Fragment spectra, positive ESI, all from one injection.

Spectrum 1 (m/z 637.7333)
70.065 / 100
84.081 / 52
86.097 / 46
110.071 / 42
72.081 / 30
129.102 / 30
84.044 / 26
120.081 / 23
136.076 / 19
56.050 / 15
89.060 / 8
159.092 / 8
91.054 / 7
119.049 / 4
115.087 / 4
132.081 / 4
Low-mass fragments fit 159.092 C10H11N2+, 136.076 C8H10NO+, 129.102 C6H13N2O+, 120.081 C8H10N+, 110.071 C5H8N3+, 91.054 C7H7+, 89.060 C4H9O2+, 86.097 C5H12N+, 84.081 C5H10N+, 84.044 C4H6NO+, 72.081 C4H10N+, 70.065 C4H8N+, 56.050 C3H6N+. Commonly read as 136.076 (tyrosine immonium), 120.081 (phenylalanine immonium), 110.071 (histidine immonium), though other structures fit. Formula: undetermined. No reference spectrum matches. Elutes at 151 s.

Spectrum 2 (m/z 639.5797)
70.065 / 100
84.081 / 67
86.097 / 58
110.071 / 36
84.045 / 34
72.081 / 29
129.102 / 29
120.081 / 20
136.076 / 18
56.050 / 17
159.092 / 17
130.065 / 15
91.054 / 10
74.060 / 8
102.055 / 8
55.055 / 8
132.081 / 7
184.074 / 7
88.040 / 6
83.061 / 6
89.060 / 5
Low-mass fragments fit 159.092 C10H11N2+, 136.076 C8H10NO+, 132.081 C9H10N+, 130.065 C9H8N+, 129.102 C6H13N2O+, 120.081 C8H10N+, 110.071 C5H8N3+, 102.055 C4H8NO2+, 91.054 C7H7+, 89.060 C4H9O2+, 88.040 C3H6NO2+, 86.097 C5H12N+, 84.081 C5H10N+, 84.045 C4H6NO+, 83.061 C4H7N2+, 74.060 C3H8NO+, 72.081 C4H10N+, 70.065 C4H8N+, 56.050 C3H6N+, 55.055 C4H7+. Commonly read as 159.092 (tryptophan immonium), 136.076 (tyrosine immonium), 120.081 (phenylalanine immonium), though other structures fit. Formula: undetermined. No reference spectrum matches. Elutes at 152 s.

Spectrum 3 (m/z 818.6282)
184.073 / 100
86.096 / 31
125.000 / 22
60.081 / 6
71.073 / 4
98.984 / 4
Low-mass fragments fit 86.096 C5H12N+, 60.081 C3H10N+. Formula: undetermined. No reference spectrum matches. Elutes at 197 s.

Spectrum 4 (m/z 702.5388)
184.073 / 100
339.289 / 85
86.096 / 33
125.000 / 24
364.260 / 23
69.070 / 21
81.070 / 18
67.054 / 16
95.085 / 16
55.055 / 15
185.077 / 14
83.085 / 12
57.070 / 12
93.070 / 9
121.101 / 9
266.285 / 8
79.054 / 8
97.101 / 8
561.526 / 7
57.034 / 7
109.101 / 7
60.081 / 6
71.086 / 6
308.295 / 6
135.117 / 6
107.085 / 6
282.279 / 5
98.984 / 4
Low-mass fragments fit 135.117 C10H15+, 121.101 C9H13+, 109.101 C8H13+, 107.085 C8H11+, 97.101 C7H13+, 95.085 C7H11+, 93.070 C7H9+, 86.096 C5H12N+, 83.085 C6H11+, 81.070 C6H9+, 79.054 C6H7+, 71.086 C5H11+, 69.070 C5H9+, 67.054 C5H7+, 60.081 C3H10N+, 57.070 C4H9+, 57.034 C3H5O+, 55.055 C4H7+. Formula: undetermined. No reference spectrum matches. Elutes at 236 s.

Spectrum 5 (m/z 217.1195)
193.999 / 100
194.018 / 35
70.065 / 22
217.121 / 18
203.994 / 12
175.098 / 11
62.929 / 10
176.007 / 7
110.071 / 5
Ion formula probably C10H13N6+. Another ion of the same compound would help confirm this. Elutes at 253 s.

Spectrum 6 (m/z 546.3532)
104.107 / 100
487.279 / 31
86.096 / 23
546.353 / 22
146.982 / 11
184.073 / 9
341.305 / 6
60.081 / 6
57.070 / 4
Ion C26H54NNaO7P+, likely [M+Na]+ of C26H54NO7P; structure open. Class: Glycerophospholipids. Elutes at 266 s.
Peak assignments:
546.353: C26H54NNaO7P+ precursor
487.279: C23H45NaO7P+ (C3H9N lost)
341.305: C21H41O3+
146.982: C2H5NaO4P+
104.107: C5H14NO+
86.096: C5H12N+
60.081: C3H10N+
57.070: C4H9+

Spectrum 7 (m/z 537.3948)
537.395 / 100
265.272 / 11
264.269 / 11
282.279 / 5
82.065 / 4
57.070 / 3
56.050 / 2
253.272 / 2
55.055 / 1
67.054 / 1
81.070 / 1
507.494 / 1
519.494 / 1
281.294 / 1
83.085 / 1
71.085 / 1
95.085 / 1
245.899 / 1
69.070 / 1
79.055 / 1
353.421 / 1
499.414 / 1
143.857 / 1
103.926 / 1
Ion formula probably C36H49N4+. Class: Organonitrogen compounds. Another ion of the same compound would help confirm this. Elutes at 271 s.
Peak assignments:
537.395: C36H49N4+ precursor
264.269: C18H34N+
95.085: C7H11+
83.085: C6H11+
82.065: C5H8N+
81.070: C6H9+
79.055: C6H7+
71.085: C5H11+
69.070: C5H9+
67.054: C5H7+
57.070: C4H9+
56.050: C3H6N+
55.055: C4H7+

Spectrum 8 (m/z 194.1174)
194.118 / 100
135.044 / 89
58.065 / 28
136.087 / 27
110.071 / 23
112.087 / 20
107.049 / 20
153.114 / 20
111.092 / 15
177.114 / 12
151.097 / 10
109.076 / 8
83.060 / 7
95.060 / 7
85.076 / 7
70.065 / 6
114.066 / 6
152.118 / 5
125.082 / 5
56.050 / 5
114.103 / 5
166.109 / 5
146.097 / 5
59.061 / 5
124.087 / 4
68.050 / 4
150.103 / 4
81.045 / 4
Ion C11H16NO2+, likely [M+H]+ of C11H15NO2; structure open. Elutes at 275 s.
Peak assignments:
194.118: C11H16NO2+ precursor
146.097: C10H12N+ (CH4O2 lost)
135.044: C8H7O2+ (C3H9N lost)
107.049: C7H7O+ (C4H9NO lost)
70.065: C4H8N+
68.050: C4H6N+
58.065: C3H8N+
56.050: C3H6N+
Candidates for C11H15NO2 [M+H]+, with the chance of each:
7% Butyl 4-aminobenzoate, CCCCOC(=O)c1ccc(N)cc1
3% CNC(C)Cc1cccc(C(=O)O)c1 (in silico)
90% not listed

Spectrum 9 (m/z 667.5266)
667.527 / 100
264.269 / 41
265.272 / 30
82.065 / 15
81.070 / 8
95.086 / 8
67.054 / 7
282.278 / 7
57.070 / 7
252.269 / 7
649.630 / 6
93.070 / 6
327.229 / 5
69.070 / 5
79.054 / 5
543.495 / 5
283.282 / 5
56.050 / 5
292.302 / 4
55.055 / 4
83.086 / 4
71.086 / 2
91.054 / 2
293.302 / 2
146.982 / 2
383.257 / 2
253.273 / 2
Ion formula probably C41H72NaO5+. Another ion of the same compound would help confirm this. Elutes at 278 s.

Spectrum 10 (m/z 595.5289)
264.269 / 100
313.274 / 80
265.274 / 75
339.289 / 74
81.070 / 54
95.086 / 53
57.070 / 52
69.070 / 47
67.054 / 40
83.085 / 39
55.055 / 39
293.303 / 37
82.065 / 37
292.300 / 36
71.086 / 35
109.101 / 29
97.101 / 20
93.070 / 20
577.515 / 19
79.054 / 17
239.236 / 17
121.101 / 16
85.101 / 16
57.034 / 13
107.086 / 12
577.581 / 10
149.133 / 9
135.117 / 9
Ion formula probably C37H71O5+. Class: Glycerolipids. Elutes at 282 s.
Peak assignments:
339.289: C21H39O3+
313.274: C19H37O3+
239.236: C16H31O+
149.133: C11H17+
135.117: C10H15+
121.101: C9H13+
109.101: C8H13+
107.086: C8H11+
97.101: C7H13+
95.086: C7H11+
93.070: C7H9+
85.101: C6H13+
83.085: C6H11+
81.070: C6H9+
79.054: C6H7+
71.086: C5H11+
69.070: C5H9+
67.054: C5H7+
57.070: C4H9+
57.034: C3H5O+
55.055: C4H7+

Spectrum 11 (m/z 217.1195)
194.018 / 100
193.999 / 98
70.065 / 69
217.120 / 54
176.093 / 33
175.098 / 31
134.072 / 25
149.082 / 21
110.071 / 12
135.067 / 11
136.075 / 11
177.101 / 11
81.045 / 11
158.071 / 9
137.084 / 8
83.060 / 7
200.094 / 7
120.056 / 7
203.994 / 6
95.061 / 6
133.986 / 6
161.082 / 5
Low-mass fragments fit 161.082 C8H9N4+, 149.082 C7H9N4+, 135.067 C6H7N4+, 110.071 C5H8N3+, 95.061 C5H7N2+, 83.060 C4H7N2+, 81.045 C4H5N2+, 70.065 C4H8N+. Commonly read as 70.065 (proline immonium), though other structures fit. Formula: undetermined. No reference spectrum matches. Elutes at 288 s.

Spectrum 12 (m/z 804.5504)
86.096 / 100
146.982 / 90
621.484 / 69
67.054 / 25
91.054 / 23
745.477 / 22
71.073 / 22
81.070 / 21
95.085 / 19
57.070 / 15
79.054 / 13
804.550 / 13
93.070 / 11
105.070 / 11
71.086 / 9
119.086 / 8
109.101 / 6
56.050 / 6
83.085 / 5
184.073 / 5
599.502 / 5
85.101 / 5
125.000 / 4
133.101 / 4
Tentatively the lipid PC 36:4 (C44H80NO8P, [M+Na]+). Elutes at 289 s.
Peak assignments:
804.550: C44H80NNaO8P+ precursor
745.477: C41H71NaO8P+ (C3H9N lost)
146.982: C2H5NaO4P+
133.101: C10H13+
119.086: C9H11+
109.101: C8H13+
105.070: C8H9+
95.085: C7H11+
93.070: C7H9+
91.054: C7H7+
86.096: C5H12N+
85.101: C6H13+
83.085: C6H11+
81.070: C6H9+
79.054: C6H7+
71.086: C5H11+
67.054: C5H7+
57.070: C4H9+
56.050: C3H6N+

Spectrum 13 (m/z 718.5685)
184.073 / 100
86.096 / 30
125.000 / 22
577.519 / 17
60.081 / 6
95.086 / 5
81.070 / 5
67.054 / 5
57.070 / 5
Low-mass fragments fit 95.086 C7H11+, 86.096 C5H12N+, 81.070 C6H9+, 60.081 C3H10N+. Formula: undetermined. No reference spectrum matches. Elutes at 305 s.

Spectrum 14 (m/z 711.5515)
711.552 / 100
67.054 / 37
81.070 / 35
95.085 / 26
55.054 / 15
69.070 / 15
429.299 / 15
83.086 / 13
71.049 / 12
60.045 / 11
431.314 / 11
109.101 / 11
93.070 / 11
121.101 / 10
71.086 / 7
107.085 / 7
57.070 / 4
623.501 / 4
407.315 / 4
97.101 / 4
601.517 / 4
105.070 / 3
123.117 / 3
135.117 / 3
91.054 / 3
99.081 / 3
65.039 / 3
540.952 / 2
Ion C43H76NaO6+, likely [M+Na]+ of C43H76O6; structure open. Elutes at 307 s.
Peak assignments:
711.552: C43H76NaO6+ precursor
623.501: C39H68NaO4+ (C4H8O2 lost)
601.517: C37H70NaO4+
407.315: C25H43O4+
135.117: C10H15+
123.117: C9H15+
121.101: C9H13+
109.101: C8H13+
107.085: C8H11+
105.070: C8H9+
99.081: C6H11O+
97.101: C7H13+
95.085: C7H11+
93.070: C7H9+
91.054: C7H7+
83.086: C6H11+
81.070: C6H9+
71.086: C5H11+
71.049: C4H7O+
69.070: C5H9+
67.054: C5H7+
65.039: C5H5+
57.070: C4H9+
55.054: C4H7+

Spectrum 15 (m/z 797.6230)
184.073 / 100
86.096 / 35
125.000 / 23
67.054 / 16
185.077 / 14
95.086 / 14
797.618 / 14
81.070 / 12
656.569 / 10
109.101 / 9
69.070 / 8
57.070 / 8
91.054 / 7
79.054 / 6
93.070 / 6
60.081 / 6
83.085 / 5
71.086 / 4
Low-mass fragments fit 109.101 C8H13+, 95.086 C7H11+, 93.070 C7H9+, 91.054 C7H7+, 86.096 C5H12N+, 81.070 C6H9+, 79.054 C6H7+, 69.070 C5H9+, 67.054 C5H7+, 60.081 C3H10N+, 57.070 C4H9+. Formula: undetermined. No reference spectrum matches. Elutes at 320 s.

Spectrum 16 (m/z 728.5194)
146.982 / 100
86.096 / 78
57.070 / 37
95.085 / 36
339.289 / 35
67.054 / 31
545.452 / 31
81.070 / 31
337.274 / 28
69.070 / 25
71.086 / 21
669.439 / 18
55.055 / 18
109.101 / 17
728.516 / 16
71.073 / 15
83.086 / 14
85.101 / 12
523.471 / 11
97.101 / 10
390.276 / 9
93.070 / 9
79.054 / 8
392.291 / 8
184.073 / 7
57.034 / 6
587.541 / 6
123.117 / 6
Ion C38H76NNaO8P+, likely [M+Na]+ of C38H76NO8P; structure open. Elutes at 333 s.
Peak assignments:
728.516: C38H76NNaO8P+ precursor
545.452: C33H62NaO4+
339.289: C21H39O3+
337.274: C21H37O3+
146.982: C2H5NaO4P+
123.117: C9H15+
109.101: C8H13+
97.101: C7H13+
95.085: C7H11+
93.070: C7H9+
86.096: C5H12N+
85.101: C6H13+
83.086: C6H11+
81.070: C6H9+
79.054: C6H7+
71.086: C5H11+
69.070: C5H9+
67.054: C5H7+
57.070: C4H9+
57.034: C3H5O+
55.055: C4H7+

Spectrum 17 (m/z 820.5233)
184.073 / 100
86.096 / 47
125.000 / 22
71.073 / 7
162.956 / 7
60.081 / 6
Ion formula probably C42H81KNNaO8P+. Another ion of the same compound would help confirm this. Elutes at 334 s.
Peak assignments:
86.096: C5H12N+
60.081: C3H10N+

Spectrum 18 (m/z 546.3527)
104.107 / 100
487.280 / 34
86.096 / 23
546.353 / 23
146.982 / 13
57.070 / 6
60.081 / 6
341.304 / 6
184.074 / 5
Ion C26H54NNaO7P+, likely [M+Na]+ of C26H54NO7P; structure open. Class: Glycerophospholipids. Elutes at 334 s.
Peak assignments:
546.353: C26H54NNaO7P+ precursor
487.280: C23H45NaO7P+ (C3H9N lost)
341.304: C21H41O3+
146.982: C2H5NaO4P+
104.107: C5H14NO+
86.096: C5H12N+
60.081: C3H10N+
57.070: C4H9+

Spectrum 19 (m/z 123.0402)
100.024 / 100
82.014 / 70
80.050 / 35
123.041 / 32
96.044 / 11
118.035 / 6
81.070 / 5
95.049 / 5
Reads as magnesium adduct ion (MgC4H7N2O+). Elutes at 337 s.

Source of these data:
Organism: Mus musculus
Mass spectrometer: Q Exactive
Preparation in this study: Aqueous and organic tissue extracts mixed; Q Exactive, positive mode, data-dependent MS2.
Study design: Mouse oesophagus tissue extracts from a Chagas disease model, comparing infected and uninfected animals collected at 12 and 89 days.
Extract: aqueous and organic extracts mixed
Method: Q Exactive, positive mode, ddMS2
Material: oesophagus tissue
Dataset: Mice GIMap Oesophagus Positive
